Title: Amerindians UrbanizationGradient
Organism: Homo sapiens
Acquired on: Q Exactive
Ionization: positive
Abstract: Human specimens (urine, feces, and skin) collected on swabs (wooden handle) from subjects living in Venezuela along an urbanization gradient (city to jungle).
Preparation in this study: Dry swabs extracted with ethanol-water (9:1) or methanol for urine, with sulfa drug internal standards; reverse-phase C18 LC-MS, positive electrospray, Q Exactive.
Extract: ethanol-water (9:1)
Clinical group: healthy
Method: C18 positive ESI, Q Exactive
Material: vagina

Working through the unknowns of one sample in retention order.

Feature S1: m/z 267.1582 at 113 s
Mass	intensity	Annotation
99.044	21.3	C5H7O2+
109.065	13.9	C7H9O+
121.065	19.1	C8H9O+
123.081	13.3
125.060	13.3	C7H9O2+
191.107	18.1	C12H15O2+ loss of C3H8O2
209.117	35.5	C12H17O3+ loss of C3H6O
243.054	20.8
249.148	27.5	C15H21O3+ loss of H2O
267.156	100.0	precursor
Result: C15H23O4+; most likely C15H22O4 as [M+H]+. No structure assigned.

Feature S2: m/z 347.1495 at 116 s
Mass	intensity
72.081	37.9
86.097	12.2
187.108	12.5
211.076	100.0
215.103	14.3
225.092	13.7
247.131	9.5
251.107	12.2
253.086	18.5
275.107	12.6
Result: By mass alone: 86.097 C5H12N+, 72.081 C4H10N+.

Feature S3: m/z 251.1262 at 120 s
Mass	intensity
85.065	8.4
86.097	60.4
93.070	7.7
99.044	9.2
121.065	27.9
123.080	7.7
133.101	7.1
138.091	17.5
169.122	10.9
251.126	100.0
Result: By mass alone: 121.065 C8H9O+, 99.044 C5H7O2+, 93.070 C7H9+, 86.097 C5H12N+, 85.065 C5H9O+.

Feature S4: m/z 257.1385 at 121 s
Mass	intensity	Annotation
57.034	7.3	C3H5O+
99.044	7.6	C5H7O2+
105.070	18.2	C8H9+
133.065	67.3	C9H9O+
137.060	100.0	C8H9O2+
163.076	7.2	C10H11O2+ loss of C3H10O3
165.091	38.5	C10H13O2+ loss of C3H8O3
175.076	5.1	C11H11O2+ loss of C2H10O3
183.102	6.6	C10H15O3+ loss of C3H6O2
221.118	5.2	C13H17O3+ loss of 2 H2O
Result: Tentatively 2-[4-(3-Hydroxypropyl)-2-methoxyphenoxy]-1,3-propanediol, COc1cc(CCCO)ccc1OC(CO)CO (C13H20O5, [M+H]+).
Candidates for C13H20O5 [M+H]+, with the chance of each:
  2-[4-(3-Hydroxypropyl)-2-methoxyphenoxy]-1,3-propanediol, COc1cc(CCCO)ccc1OC(CO)CO: 63%
  other: 37%

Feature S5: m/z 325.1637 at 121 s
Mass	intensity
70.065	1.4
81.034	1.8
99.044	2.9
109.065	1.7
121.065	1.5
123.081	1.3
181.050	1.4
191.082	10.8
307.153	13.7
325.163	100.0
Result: Mass differences fit H2O to 307.153. By mass alone: 121.065 C8H9O+, 109.065 C7H9O+, 81.034 C5H5O+, 70.065 C4H8N+.

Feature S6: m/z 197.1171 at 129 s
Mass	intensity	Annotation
93.070	34.9	C7H9+
109.065	40.2	C7H9O+ loss of C4H8O2
119.086	35.8	C9H11+ loss of C2H6O3
133.101	50.9
137.096	52.3	C9H13O+ loss of C2H4O2
151.039	100.0
151.112	47.2	C10H15O+ loss of CH2O2
179.071	57.2
179.107	72.7	C11H15O2+ loss of H2O
197.116	45.3	precursor
Result: Composition C11H17O3+; not identified further.

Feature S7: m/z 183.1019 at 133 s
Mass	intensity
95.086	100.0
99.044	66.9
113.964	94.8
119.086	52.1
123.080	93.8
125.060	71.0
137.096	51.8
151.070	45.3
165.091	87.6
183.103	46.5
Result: Mass differences fit H2O to 165.091, CH2O2 to 137.096, CH2O2 + H2O to 119.086. By mass alone: 137.096 C9H13O+, 125.060 C7H9O2+, 119.086 C9H11+, 99.044 C5H7O2+, 95.086 C7H11+.

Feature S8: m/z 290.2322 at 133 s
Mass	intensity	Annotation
99.044	37.0	C5H7O2+
111.081	26.4	C7H11O+
121.065	27.7	C8H9O+
123.080	30.4
127.112	30.7	C8H15O+
195.102	62.7
209.154	100.0	C13H21O2+ loss of C2H11NO2
227.164	31.6	C13H23O3+ loss of C2H9NO
237.112	76.6
255.123	58.2
Result: Tentative composition C15H32NO4+.
